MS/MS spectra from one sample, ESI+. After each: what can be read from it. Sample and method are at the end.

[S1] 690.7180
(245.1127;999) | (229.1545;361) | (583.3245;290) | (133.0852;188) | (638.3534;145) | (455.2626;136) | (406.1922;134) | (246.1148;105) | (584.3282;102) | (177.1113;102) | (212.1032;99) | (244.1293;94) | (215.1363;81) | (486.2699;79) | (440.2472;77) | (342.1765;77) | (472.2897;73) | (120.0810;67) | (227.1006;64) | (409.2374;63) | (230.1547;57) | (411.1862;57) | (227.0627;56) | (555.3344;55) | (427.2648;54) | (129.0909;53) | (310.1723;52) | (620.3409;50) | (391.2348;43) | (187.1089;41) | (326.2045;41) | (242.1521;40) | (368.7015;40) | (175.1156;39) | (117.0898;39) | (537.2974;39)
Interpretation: By mass alone: 129.0909 C7H13O2+, 120.0810 C8H10N+. No formula scored well. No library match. RT = 6.4 min

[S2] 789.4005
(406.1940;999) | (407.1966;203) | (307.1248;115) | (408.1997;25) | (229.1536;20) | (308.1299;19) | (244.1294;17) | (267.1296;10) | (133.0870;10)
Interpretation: Tentative composition C36H58N6NaO12+. Confidence 0.51. RT = 6.4 min

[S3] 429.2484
(298.1736;999) C14H24N3O4+ | (227.1522;871) | (158.0832;558) C10H10N2+• | (171.0914;504) C11H11N2+ | (316.1661;394) | (144.0801;251) C10H10N+ | (228.1568;212) | (210.1293;145) | (270.1612;138) C18H22O2+• | (199.0845;116) | (299.1763;111) | (317.1691;82) | (312.1724;75) | (159.0841;74) | (184.1116;69) C13H14N+ | (168.0724;56) | (118.0825;55) | (188.0669;55) | (181.0972;54) C9H13N2O2+ | (157.0773;52) | (211.0845;50) | (284.1667;49) | (306.2212;49) C22H28N+ | (269.1038;49) | (267.1417;45) | (198.1125;44) C10H16NO3+ | (257.1006;44) | (182.0591;43) C12H8NO+ | (183.0975;43) | (125.0368;42) | (197.0913;42) C9H13N2O3+ | (195.1040;42) | (132.0821;41) | (429.2461;41) C23H33N4O4+ precursor | (273.1325;40) C14H17N4O2+ | (170.0836;40)
Interpretation: Likely formula C23H32N4O4 ([M+H]+, ion C23H33N4O4+). Confidence 0.81. RT = 6.5 min

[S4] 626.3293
(273.1337;999) | (301.1284;505) | (183.1483;466) C10H19N2O+ | (211.1434;366) C11H19N2O2+ | (623.0311;138) | (206.0571;137) | (398.1831;123) C22H26N2O5+• | (229.1523;115) | (302.1320;112) | (274.1373;112) | (116.0705;96) C5H10NO2+ | (326.2045;86) | (184.1516;64) | (133.0854;64) | (624.0333;53) | (245.1133;53) | (212.1446;52) | (177.1127;42) | (541.0074;36) | (244.1301;31) | (399.1796;30) | (327.2111;27) | (227.1147;24) | (197.1265;24) | (178.0596;22) | (136.0782;22) | (255.1140;19) | (303.1349;18) | (230.1577;18) | (215.1420;18) | (221.1396;17) | (288.1166;17) | (230.1123;16) | (171.0678;15) | (256.1119;15) | (129.0911;15)
Interpretation: Likely formula C31H43N7O7 ([M+H]+, ion C31H44N7O7+). Confidence 0.85. RT = 6.5 min

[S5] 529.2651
(255.1118;999) C15H15N2O2+ | (227.1169;947) C14H15N2O+ | (283.1080;243) C16H15N2O3+ | (256.1147;152) | (228.1206;130) | (229.1546;119) C11H21N2O3+ | (130.0636;81) | (167.0813;55) C8H11N2O2+ | (284.1125;54) | (195.0758;22) | (257.1195;20) | (133.0859;18) | (131.0691;18) | (211.1429;17) | (380.1590;17) | (188.0691;16) | (245.1161;16) | (177.1121;16) | (120.0803;15) | (171.0754;13) | (229.1179;13) | (230.1558;13) | (434.2229;13) | (159.0940;13) | (155.0814;13) | (217.1229;12) | (147.0984;12) | (224.1040;11) | (102.0524;10)
Interpretation: Tentative composition C27H37N4O7+. This ion alone may not settle the call. Confidence 0.59. RT = 6.5 min

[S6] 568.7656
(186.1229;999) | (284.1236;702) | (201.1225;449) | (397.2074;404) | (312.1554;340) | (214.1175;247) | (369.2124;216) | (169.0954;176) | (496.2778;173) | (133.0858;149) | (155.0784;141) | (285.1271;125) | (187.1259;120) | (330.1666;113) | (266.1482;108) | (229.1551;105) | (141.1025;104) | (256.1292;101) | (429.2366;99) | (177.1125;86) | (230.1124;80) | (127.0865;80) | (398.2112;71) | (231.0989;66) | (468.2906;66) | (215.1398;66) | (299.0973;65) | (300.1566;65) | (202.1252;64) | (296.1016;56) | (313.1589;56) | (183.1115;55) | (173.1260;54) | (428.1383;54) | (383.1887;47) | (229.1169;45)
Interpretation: By mass alone: 141.1025 C7H13N2O+, 133.0858 C6H13O3+, 127.0865 C6H11N2O+. No formula scored well. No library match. RT = 6.5 min

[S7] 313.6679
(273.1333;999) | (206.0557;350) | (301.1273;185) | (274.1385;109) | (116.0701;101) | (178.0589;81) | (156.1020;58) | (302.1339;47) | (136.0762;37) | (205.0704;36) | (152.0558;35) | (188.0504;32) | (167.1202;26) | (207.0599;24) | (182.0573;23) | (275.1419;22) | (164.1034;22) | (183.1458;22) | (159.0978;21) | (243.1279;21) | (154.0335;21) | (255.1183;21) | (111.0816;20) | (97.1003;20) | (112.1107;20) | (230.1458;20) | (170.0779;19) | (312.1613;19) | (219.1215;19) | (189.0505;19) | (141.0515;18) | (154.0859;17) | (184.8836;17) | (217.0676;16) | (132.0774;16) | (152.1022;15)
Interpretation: No formula scored well. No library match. RT = 6.6 min

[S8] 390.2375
(188.1425;999) C13H18N+ | (277.1536;418) C15H21N2O3+ | (132.0802;344) C9H10N+ | (231.1487;181) C14H19N2O+ | (245.1644;164) C15H21N2O+ | (120.0805;154) C8H10N+ | (189.1463;137) | (278.1583;65) | (273.1591;48) C16H21N2O2+ | (130.0649;34) | (174.1266;31) | (133.0839;29) | (217.1688;28) | (131.0719;27) | (105.0712;26) | (117.0703;21) | (390.2361;21) C21H32N3O4+ precursor | (291.1697;21) | (246.1677;19) | (232.1525;17) | (143.0854;17) | (121.0832;15) | (171.1177;14) | (119.0728;12) | (129.0672;12) | (170.0592;11) | (145.0982;11) | (172.1136;11)
Interpretation: Tentative composition C21H32N3O4+. Confidence 0.78. RT = 6.6 min

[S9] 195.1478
(137.0701;999) C7H9N2O+ (C4H10 lost) | (195.1477;575) C11H19N2O+ precursor | (180.1252;230) C10H16N2O+• | (125.1063;75) C7H13N2+ (C4H6O lost) | (151.0821;69) | (133.0722;66) | (138.0761;66) | (152.0896;54) | (135.0405;52) | (185.0710;49) | (106.0659;41) | (146.0616;38) | (109.0757;37) | (169.1334;37) | (139.1212;32) | (171.0113;32) | (139.0905;31) | (135.0959;31) | (117.0524;31) | (111.0825;28) | (136.0522;28) | (118.0614;27) | (142.0528;27) | (126.1054;26) | (125.0692;26) | (155.0005;26) | (123.0894;25) | (190.9521;25) | (115.0506;23)
Interpretation: Ion formula C11H19N2O+; adduct and structure open. This scan alone may not settle the call. Confidence 0.98. RT = 6.6 min

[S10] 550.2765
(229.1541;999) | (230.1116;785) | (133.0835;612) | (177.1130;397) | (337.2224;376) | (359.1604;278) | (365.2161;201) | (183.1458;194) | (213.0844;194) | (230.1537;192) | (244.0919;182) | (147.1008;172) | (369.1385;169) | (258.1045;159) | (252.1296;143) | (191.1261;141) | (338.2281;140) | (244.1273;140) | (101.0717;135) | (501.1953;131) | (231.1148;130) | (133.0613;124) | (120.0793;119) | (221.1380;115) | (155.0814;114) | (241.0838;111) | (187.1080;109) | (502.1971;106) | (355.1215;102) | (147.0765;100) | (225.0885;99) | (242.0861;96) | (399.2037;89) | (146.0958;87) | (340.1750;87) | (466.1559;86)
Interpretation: By mass alone: 146.0958 C10H12N+. No formula scored well. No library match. RT = 6.7 min

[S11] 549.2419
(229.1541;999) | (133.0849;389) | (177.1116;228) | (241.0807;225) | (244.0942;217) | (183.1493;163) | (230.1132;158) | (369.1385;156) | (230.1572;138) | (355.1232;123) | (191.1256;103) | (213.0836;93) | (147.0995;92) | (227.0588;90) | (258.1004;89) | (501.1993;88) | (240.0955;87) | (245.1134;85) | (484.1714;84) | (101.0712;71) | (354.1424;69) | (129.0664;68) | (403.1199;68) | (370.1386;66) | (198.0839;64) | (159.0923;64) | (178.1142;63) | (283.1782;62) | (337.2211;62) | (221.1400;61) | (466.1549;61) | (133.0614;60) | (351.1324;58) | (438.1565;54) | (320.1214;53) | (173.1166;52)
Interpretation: By mass alone: 173.1166 C9H17O3+, 101.0712 C4H9N2O+. No formula scored well. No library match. RT = 6.7 min

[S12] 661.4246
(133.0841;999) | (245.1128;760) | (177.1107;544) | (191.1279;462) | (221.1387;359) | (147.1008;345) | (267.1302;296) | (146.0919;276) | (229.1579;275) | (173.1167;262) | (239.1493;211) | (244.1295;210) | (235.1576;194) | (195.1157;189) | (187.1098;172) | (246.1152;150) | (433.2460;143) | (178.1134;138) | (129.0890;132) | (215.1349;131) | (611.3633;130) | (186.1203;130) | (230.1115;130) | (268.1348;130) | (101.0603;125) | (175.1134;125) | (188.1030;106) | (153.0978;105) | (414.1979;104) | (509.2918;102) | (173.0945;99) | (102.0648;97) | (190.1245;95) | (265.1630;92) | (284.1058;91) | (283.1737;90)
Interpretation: By mass alone: 173.1167 C9H17O3+, 146.0919 C5H12N3O2+. No formula scored well. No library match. RT = 6.7 min

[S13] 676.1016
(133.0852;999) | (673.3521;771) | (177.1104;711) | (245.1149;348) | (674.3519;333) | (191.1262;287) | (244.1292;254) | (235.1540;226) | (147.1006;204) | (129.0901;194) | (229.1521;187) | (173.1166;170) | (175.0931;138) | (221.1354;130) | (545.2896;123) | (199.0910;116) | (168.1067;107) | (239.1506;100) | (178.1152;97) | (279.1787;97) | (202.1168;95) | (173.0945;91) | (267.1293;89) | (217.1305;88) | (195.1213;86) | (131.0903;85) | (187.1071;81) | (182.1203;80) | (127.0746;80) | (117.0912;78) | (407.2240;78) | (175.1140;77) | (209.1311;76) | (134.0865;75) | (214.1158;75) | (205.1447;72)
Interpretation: By mass alone: 173.1166 C9H17O3+, 117.0912 C6H13O2+. No formula scored well. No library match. RT = 6.7 min

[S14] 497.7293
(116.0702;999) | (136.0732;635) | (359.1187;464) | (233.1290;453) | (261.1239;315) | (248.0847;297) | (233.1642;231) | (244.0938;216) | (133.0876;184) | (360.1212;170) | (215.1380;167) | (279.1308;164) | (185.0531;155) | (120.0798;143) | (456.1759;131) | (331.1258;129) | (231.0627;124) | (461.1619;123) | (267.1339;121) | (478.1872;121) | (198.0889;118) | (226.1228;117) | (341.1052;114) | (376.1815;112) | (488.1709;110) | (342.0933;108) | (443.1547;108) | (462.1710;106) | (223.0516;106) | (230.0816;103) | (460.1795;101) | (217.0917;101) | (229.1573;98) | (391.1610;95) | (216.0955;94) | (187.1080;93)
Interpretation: By mass alone: 120.0798 C8H10N+, 116.0702 C5H10NO2+. No formula scored well. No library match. RT = 6.8 min

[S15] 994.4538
(376.1871;999) | (261.1222;572) C14H17N2O3+ | (619.2714;570) | (233.1287;343) C13H17N2O2+ | (506.1906;278) | (994.4468;222) C47H64N9O15+ precursor | (591.2800;217) | (359.1172;190) | (620.2784;188) | (879.4002;167) | (377.1909;154) | (229.1532;134) C11H21N2O3+ | (489.2654;133) | (262.1221;130) | (478.1898;105) | (279.1356;103) | (602.2455;103) | (244.1263;88) | (880.3914;87) | (507.1974;83) | (331.1213;82) | (522.2574;81) | (460.1856;72) | (601.2585;70) | (574.2588;68) | (344.1755;68) | (488.1771;66) | (592.2945;65) | (427.1895;64) | (716.3216;59) | (461.1675;58) | (490.2787;58) | (688.3281;56) | (244.0894;56) | (230.1096;52) | (360.1900;50)
Interpretation: Tentative composition C47H64N9O15+. Confidence 0.61. RT = 6.8 min

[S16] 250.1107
(182.0488;999) C6H8N5S+ (C5H8 lost) | (134.0461;186) C5H4N5+ | (165.0198;136) | (183.0491;81) | (132.0436;57) | (152.0522;52) C8H10NS+ (C3H6N4 lost) | (194.0504;40) | (205.1638;38) | (167.0221;38) | (184.0472;37) | (135.0903;37) | (206.1254;30) | (155.0762;28) | (166.0264;28) | (175.1308;28) | (150.0598;25) | (233.1596;25) | (151.0892;23) | (206.1064;22) | (178.0403;21) | (121.0837;21) | (220.1455;19) | (107.0309;18) | (148.0569;18) | (136.0051;17) | (224.1134;17) | (148.9968;17) | (221.0827;17) | (119.0714;17) | (180.1074;16) | (146.0713;16) | (123.0573;16) | (119.0463;15) | (173.1012;15)
Interpretation: Tentatively N-(3-methylbut-2-enyl)-2-methylsulfanyl-7H-purin-6-amine, CSc1nc(NCC=C(C)C)c2[nH]cnc2n1 (C11H15N5S, [M+H]+). This scan alone may not settle the call. Confidence 0.53. RT = 6.8 min.
Chance of each structure for C11H15N5S [M+H]+: 0.53 N-(3-methylbut-2-enyl)-2-methylsulfanyl-7H-purin-6-amine, CSc1nc(NCC=C(C)C)c2[nH]cnc2n1; 0.47 something else

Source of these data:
Organism or sample type: Cutibacterium acnes
Acquired on: maXis
Study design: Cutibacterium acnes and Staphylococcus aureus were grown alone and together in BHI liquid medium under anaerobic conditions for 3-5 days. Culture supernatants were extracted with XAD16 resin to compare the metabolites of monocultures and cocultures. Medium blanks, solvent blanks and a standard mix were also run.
Sample: material: culture supernatant XAD16 extract; strain: KPA171202; treatment: monoculture; method: C18 reversed phase, ESI positive, maXis Q-TOF; medium: BHI liquid medium; setting: anaerobic culture
Project: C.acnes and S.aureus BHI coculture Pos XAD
